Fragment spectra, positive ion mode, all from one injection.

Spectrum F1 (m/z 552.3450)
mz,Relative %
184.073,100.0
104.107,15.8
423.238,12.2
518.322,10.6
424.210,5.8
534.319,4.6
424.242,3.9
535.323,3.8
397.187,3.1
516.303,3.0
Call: Tentative composition C30H51NO6P+. Class: Glycerophospholipids. Estimated probability 0.55. Eluted at 340 s.
Peak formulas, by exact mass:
m/z 104.107 C5H14NO+
m/z 184.073 C5H15NO4P+

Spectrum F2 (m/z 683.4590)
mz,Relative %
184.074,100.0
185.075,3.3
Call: Likely siloxane background ion. This scan alone may not settle the call. Estimated probability 0.93. Eluted at 501 s.

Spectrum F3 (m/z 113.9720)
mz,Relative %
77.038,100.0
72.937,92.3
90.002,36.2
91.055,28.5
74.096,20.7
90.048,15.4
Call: Likely inorganic or metal-containing ion. This scan alone may not settle the call. Estimated probability 0.77. Eluted at 260 s.

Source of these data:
Organism or sample type: Camellia sinensis
Study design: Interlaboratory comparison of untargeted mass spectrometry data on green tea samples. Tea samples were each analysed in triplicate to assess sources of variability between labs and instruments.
Material: green tea
Study: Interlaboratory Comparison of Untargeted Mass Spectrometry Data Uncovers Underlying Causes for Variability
